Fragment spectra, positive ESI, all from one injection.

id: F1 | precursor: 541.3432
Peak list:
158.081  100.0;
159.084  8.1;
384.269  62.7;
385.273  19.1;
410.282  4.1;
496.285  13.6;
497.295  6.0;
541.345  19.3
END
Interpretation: Neutral losses: C2H7N to 496.285. Low-mass fragments fit 158.081 C7H12NO3+. Eluted at 423 s.

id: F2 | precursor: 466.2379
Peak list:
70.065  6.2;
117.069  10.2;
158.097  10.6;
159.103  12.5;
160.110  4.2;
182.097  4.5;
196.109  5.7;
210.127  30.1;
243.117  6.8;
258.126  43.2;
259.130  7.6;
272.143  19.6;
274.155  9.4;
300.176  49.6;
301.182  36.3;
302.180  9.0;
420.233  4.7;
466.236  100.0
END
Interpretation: Low-mass fragments fit 158.097 C11H12N+, 117.069 C9H9+, 70.065 C4H8N+. Eluted at 349 s.

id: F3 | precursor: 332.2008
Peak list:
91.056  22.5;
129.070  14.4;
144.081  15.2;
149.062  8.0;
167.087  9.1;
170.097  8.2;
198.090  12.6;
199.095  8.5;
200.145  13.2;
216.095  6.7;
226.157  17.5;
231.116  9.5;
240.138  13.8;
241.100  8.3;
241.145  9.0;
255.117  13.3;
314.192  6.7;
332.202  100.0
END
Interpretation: Ion formula probably C23H26NO+. Eluted at 371 s.

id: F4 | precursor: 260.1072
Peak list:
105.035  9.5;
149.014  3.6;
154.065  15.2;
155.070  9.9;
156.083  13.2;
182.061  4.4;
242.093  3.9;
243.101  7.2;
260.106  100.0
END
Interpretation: Low-mass fragments fit 155.070 C8H11O3+, 154.065 C11H8N+. Eluted at 342 s.

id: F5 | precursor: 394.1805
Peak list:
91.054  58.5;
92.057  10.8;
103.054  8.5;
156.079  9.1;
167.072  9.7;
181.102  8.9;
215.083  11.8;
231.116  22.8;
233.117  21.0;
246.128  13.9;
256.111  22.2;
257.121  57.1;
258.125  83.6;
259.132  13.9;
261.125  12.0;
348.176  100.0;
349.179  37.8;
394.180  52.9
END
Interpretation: Low-mass fragments fit 103.054 C8H7+, 91.054 C7H7+. Eluted at 351 s.

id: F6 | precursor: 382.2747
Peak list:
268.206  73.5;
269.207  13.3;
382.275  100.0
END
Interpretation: Formula candidates: C25H36NO2+ (70% of fragment height). Top candidate: [M+H]+ of C25H35NO2. Eluted at 395 s.

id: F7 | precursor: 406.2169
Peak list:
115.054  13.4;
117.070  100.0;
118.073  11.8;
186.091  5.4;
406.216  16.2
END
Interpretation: Low-mass fragments fit 117.070 C9H9+, 115.054 C9H7+. Eluted at 417 s.

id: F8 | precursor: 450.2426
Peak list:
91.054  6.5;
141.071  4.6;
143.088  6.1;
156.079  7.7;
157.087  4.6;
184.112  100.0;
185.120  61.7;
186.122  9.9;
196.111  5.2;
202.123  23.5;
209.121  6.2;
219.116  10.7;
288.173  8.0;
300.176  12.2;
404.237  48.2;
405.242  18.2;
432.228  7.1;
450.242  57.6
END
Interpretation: Formula candidates: C23H36N3O4S+ (80% of fragment height). Neutral losses: CH2O2 to 404.237. Low-mass fragments fit 91.054 C7H7+. Eluted at 345 s.

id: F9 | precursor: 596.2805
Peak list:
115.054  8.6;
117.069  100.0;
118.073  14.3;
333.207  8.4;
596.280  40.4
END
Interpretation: Low-mass fragments fit 117.069 C9H9+, 115.054 C9H7+. Eluted at 373 s.

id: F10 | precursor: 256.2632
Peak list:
88.075  5.0 <C4H10NO+>;
102.092  13.2 <C5H12NO+>;
158.155  4.9;
256.264  100.0 <C16H34NO+ precursor>
END
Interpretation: Likely formula C16H33NO ([M+H]+, ion C16H34NO+). Eluted at 499 s.
Structure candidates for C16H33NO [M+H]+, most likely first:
- N-heptylnonanamide, CCCCCCCCC(=O)NCCCCCCC (0.26)
- N-heptyl-7-methyloctanamide, CCCCCCCNC(=O)CCCCCC(C)C (0.19)
- N-(12-methyltridecyl)acetamide, CC(=O)NCCCCCCCCCCCC(C)C (0.11)
- Palmitamide, CCCCCCCCCCCCCCCC(N)=O (0.07)
- N-dodecylbutanamide, CCCCCCCCCCCCNC(=O)CCC (0.06)
- none of these (0.31)

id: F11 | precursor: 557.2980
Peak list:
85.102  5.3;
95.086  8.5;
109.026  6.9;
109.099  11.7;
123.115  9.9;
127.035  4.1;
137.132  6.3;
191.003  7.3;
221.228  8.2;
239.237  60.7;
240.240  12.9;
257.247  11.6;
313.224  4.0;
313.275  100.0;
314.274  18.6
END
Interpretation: Ion formula probably C25H49O11S+. Another ion of the same compound would help confirm this. Eluted at 419 s.

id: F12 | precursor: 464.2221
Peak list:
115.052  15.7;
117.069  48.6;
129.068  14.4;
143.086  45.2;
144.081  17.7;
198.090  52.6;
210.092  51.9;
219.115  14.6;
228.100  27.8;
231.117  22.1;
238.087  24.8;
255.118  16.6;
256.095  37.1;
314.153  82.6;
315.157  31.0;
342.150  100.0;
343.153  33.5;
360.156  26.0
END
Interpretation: Low-mass fragments fit 144.081 C10H10N+, 117.069 C9H9+. Eluted at 400 s.

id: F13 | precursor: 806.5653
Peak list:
86.096  5.9 <C5H12N+>;
95.086  4.3 <C7H11+>;
146.981  97.8 <C2H5NaO4P+>;
164.996  4.5;
184.074  7.4;
265.247  6.2;
467.254  5.5;
601.518  37.3;
602.522  13.0;
623.499  68.6;
624.503  31.4;
625.500  6.2;
626.585  5.5;
747.492  58.2 <C41H73NaO8P+ loss of C3H9N>;
748.498  29.2 <C41H74NaO8P+•>;
749.506  7.3 <C41H75NaO8P+ loss of C3H7N>;
750.605  4.6;
806.563  100.0 <C44H82NNaO8P+ precursor>
END
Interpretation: Ion formula probably C44H82NNaO8P+. Eluted at 550 s.

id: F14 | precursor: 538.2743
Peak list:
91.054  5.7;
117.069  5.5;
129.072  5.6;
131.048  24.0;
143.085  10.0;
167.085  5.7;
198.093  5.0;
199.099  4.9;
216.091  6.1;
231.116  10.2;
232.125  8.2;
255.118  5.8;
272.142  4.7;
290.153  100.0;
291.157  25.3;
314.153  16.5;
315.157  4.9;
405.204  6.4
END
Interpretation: Formula candidates: C28H45NO5PS+ (100% of fragment height). Low-mass fragments fit 143.085 C11H11+, 117.069 C9H9+, 91.054 C7H7+. Eluted at 438 s.

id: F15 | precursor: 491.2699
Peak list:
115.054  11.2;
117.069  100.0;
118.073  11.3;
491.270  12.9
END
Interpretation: Formula candidates: C30H36FN2O3+ (97% of fragment height). Low-mass fragments fit 117.069 C9H9+, 115.054 C9H7+. Eluted at 405 s.

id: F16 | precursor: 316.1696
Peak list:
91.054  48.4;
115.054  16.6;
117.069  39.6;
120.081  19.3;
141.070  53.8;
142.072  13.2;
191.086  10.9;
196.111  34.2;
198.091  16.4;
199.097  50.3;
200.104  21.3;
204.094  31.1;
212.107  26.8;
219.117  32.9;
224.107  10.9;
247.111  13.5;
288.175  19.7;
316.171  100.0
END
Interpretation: Low-mass fragments fit 141.070 C11H9+, 120.081 C8H10N+, 117.069 C9H9+, 115.054 C9H7+, 91.054 C7H7+. Eluted at 405 s.

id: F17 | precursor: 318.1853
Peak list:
91.056  3.4;
117.068  3.5;
129.066  3.4;
130.068  4.0;
141.068  3.7;
145.098  7.0;
156.079  6.5;
170.097  24.5 <C12H12N+>;
171.100  3.0;
198.090  3.9;
212.143  15.0 <C15H18N+>;
216.094  5.8;
217.100  3.7 <C17H13+>;
234.127  3.3 <C17H16N+ loss of C5H8O>;
246.128  6.9 <C18H16N+ loss of C4H8O>;
247.132  3.0;
290.189  3.4 <C21H24N+ loss of CO>;
318.185  100.0 <C22H24NO+ precursor>
END
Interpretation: Ion formula probably C22H24NO+. Eluted at 371 s.
Structure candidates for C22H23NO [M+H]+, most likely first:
- C=CCOCC1c2ccccc2CCc2c1c1ccccc1n2C (0.08)
- OCC1C(c2ccccc2)Cc2[nH]c3ccccc3c2C1C1CC1 (0.06)
- none of these (0.86)

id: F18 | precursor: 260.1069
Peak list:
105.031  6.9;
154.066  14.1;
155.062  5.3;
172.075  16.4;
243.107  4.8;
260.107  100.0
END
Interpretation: Likely formula C18H13NO ([M+H]+, ion C18H14NO+). Eluted at 400 s.

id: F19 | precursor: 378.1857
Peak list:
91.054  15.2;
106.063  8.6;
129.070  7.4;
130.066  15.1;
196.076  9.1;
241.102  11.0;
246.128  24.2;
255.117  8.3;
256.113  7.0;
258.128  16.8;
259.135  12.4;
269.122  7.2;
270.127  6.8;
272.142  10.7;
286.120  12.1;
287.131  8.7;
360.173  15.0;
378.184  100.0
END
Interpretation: Formula candidates: C17H33NO4PS+ (89% of fragment height). Neutral losses: H2O to 360.173. Low-mass fragments fit 129.070 C10H9+, 91.054 C7H7+. Eluted at 418 s.

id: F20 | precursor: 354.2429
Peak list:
87.045  5.5 <C4H7O2+>;
168.081  6.0 <C12H10N+>;
254.191  4.3;
268.206  100.0 <C19H26N+ loss of C4H6O2>;
269.209  18.0;
354.243  94.0 <C23H32NO2+ precursor>
END
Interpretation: Ion formula probably C23H32NO2+. A better scan would help confirm this. Eluted at 362 s.

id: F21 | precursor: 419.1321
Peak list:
328.060  4.4;
361.092  16.7 <C18H17O8+ loss of C3H6O>;
371.074  17.7 <C19H15O8+ loss of C2H8O>;
372.086  5.4;
374.065  5.2;
389.034  4.7;
389.084  100.0 <C19H17O9+ loss of C2H6>;
390.090  22.2;
403.101  7.0 <C20H19O9+ loss of CH4>;
404.108  22.6 <C20H20O9+•>;
419.134  66.2 <C21H23O9+ precursor>
END
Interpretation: Tentatively 7-Hydroxy-3,3',4',5,6,8-hexamethoxyflavone, COc1ccc(-c2oc3c(OC)c(O)c(OC)c(OC)c3c(=O)c2OC)cc1OC or a related isomer (C21H22O9, [M+H]+). Eluted at 389 s.
Structure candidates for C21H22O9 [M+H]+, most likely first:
- COc1ccc(-c2oc3c(OC)c(OC)c(OC)c(O)c3c(=O)c2OC)cc1OC (0.30)
- Natsudaidain, COc1ccc(-c2oc3c(OC)c(OC)c(OC)c(OC)c3c(=O)c2O)cc1OC (0.07)
- 7-Hydroxy-3,3',4',5,6,8-hexamethoxyflavone, COc1ccc(-c2oc3c(OC)c(O)c(OC)c(OC)c3c(=O)c2OC)cc1OC (0.05)
- Gardenin A, COc1cc(-c2cc(=O)c3c(O)c(OC)c(OC)c(OC)c3o2)cc(OC)c1OC (0.03)
- none of these (0.55)

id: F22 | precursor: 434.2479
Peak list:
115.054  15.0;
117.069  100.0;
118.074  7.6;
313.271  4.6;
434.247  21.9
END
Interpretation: Low-mass fragments fit 117.069 C9H9+, 115.054 C9H7+. Eluted at 444 s.

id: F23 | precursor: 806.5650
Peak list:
86.097  11.4 <C5H12N+>;
146.981  91.8 <C2H5NaO4P+>;
164.994  8.0;
184.073  4.6;
502.334  8.7;
601.520  27.8;
602.518  11.2;
603.534  6.4 <C39H71O4+>;
623.425  8.0;
623.502  52.1;
624.503  26.6;
625.508  9.0;
626.580  5.0;
747.497  56.9;
748.503  26.6;
749.500  13.4;
750.583  7.1;
806.567  100.0 <C44H82NNaO8P+ precursor>
END
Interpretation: Ion formula probably C44H82NNaO8P+. Eluted at 520 s.

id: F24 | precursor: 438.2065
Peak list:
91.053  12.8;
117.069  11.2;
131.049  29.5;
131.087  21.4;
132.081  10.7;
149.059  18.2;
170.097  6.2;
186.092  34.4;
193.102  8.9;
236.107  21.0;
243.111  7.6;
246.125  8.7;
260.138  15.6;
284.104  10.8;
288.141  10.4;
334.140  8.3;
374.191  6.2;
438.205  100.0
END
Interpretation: Low-mass fragments fit 170.097 C12H12N+, 132.081 C9H10N+, 117.069 C9H9+, 91.053 C7H7+. Eluted at 359 s.

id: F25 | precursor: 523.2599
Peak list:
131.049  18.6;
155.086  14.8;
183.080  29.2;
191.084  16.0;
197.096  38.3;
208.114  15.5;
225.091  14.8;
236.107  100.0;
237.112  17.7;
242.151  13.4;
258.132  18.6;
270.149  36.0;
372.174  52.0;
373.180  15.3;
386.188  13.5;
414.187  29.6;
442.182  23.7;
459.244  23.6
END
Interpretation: Neutral losses: CH2O2 + H2O to 459.244. Low-mass fragments fit 155.086 C12H11+. Eluted at 367 s.

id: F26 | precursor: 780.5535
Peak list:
86.094  7.8;
125.003  4.4;
146.981  25.8 <C2H5NaO4P+>;
184.073  100.0;
185.078  8.0;
575.507  11.7;
576.513  4.2;
597.481  31.8;
598.483  8.5;
721.479  22.5 <C39H71NaO8P+ loss of C3H9N>;
722.481  15.7 <C39H72NaO8P+•>;
780.550  36.6 <C42H80NNaO8P+ precursor>
END
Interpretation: Ion formula probably C42H80NNaO8P+. Class: Glycerophospholipids. Eluted at 471 s.

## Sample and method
Source given for the study: food fermentation metagenome
MS platform: maXis
Food item: market spice
Material: plant
Extract: ethanol
Method: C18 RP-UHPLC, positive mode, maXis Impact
Title: GFOP - Food - Plate6 chocolate tea egg
